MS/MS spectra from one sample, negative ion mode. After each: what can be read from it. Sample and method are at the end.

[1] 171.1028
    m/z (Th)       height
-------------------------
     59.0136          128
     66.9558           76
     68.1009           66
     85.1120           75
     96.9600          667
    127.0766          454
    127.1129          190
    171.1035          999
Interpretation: Best ion formula, uncertain: C9H15O3-. The spectrum may be mixed. Retention time: 1414 s. Energy setting: 40.

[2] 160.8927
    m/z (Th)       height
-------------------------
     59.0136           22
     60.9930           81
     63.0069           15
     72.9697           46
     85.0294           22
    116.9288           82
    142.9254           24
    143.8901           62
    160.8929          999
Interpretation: Unassigned. The spectrum may be mixed. Retention time: 1414 s. Energy setting: 40.

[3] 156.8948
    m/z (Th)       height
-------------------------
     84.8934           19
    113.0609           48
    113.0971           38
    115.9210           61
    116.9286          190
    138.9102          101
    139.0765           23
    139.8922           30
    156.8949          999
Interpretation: Likely inorganic or metal-containing ion. Estimated probability 0.80. The spectrum may be mixed. Retention time: 1414 s. Energy setting: 40.

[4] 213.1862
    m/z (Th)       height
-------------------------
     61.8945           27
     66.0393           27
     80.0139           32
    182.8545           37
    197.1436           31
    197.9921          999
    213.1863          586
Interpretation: Best ion formula, uncertain: C13H25O2-. The spectrum may be mixed. Retention time: 1415 s. Energy setting: 40.

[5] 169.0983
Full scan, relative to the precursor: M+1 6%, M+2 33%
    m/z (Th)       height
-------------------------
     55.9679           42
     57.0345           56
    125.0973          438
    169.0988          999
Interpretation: Best ion formula, uncertain: C8H13N2O2-. Retention time: 1416 s. Energy setting: 40.

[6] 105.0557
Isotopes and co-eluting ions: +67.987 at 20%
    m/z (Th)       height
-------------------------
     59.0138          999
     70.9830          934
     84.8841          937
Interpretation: C4H9O3-; most likely C4H10O3 as [M-H]-. No structure assigned. Some main peaks are unassigned, so the spectrum may be mixed. Retention time: 1419 s. Energy setting: 40.

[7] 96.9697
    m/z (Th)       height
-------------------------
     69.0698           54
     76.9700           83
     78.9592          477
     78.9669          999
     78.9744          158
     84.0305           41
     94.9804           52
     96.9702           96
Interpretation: Likely inorganic or metal-containing ion. Estimated probability 0.80. Retention time: 1420 s. Energy setting: 40.

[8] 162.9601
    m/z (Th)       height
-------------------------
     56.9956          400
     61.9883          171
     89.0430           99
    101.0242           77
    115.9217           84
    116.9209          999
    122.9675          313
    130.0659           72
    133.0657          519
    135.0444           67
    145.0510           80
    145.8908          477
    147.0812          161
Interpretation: Unassigned. The spectrum may be mixed. Retention time: 1420 s. Energy setting: 40.

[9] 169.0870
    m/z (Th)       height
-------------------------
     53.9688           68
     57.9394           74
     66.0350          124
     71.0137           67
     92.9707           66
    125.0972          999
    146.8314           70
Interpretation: Formula candidates: C9H13O3- (47% of fragment height). Precursor loses CO2 to 125.0972. The spectrum may be mixed. Retention time: 1422 s. Energy setting: 40.

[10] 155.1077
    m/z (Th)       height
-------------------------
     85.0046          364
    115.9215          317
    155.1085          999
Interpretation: The ion is C9H15O2-. A better scan would help confirm this. The spectrum may be mixed. Retention time: 1422 s. Energy setting: 40.

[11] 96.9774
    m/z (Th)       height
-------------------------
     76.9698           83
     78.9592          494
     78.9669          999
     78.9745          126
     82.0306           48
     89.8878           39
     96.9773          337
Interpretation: Likely inorganic or metal-containing ion. Estimated probability 0.80. The spectrum may be mixed. Retention time: 1424 s. Energy setting: 40.

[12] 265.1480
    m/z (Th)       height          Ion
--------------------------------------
     73.0024           33
     96.9601          926      HO4S-
    164.8954           39
    214.7546           35
    265.1473          999 C12H25O4S- (precursor)
Interpretation: C12H25O4S-; most likely C12H26O4S as [M-H]-. No structure assigned. Likely class: Organic sulfuric acids and derivatives. Estimated probability 0.89. Retention time: 1424 s. Energy setting: 40.
Ranked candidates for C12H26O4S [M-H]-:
  0.30 Dodecyl sulfate, CCCCCCCCCCCCOS(=O)(=O)O
  0.03 dodecan-5-yl hydrogen sulfate, CCCCCCCC(CCCC)OS(=O)(=O)O
  0.67 other

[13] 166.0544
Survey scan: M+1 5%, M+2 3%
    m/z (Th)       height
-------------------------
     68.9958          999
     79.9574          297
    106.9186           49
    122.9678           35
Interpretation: Best ion formula, uncertain: C5H12NO3S-. A better scan would help confirm this. Some main peaks are unassigned, so the spectrum may be mixed. Retention time: 1424 s. Energy setting: 40.

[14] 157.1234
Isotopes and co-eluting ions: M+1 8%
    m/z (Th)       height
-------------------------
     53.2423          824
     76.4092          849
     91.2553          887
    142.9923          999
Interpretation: Best ion formula, uncertain: C9H17O2-. A better scan would help confirm this. Some main peaks are unassigned, so the spectrum may be mixed. Retention time: 1424 s. Energy setting: 40.

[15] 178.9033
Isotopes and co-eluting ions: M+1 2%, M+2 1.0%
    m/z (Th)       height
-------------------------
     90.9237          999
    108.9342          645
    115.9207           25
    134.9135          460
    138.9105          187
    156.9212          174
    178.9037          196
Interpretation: Likely inorganic or metal-containing ion. Estimated probability 0.80. Retention time: 1425 s. Energy setting: 40.

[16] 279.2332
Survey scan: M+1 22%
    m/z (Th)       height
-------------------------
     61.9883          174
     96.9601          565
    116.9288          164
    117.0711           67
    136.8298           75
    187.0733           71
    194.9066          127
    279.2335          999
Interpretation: Best ion formula, uncertain: C18H31O2-. Retention time: 1426 s. Energy setting: 40.

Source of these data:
Mass spectrometer: Thermo Q Exactive HF-X Orbitrap
Sample: method: negative ion data-dependent MS/MS; run type: pooled QC; chromatography: HILIC; SeQuant ZIC- pHILIC (150 x 2.1mm,5um); material: Blood (serum)
Study: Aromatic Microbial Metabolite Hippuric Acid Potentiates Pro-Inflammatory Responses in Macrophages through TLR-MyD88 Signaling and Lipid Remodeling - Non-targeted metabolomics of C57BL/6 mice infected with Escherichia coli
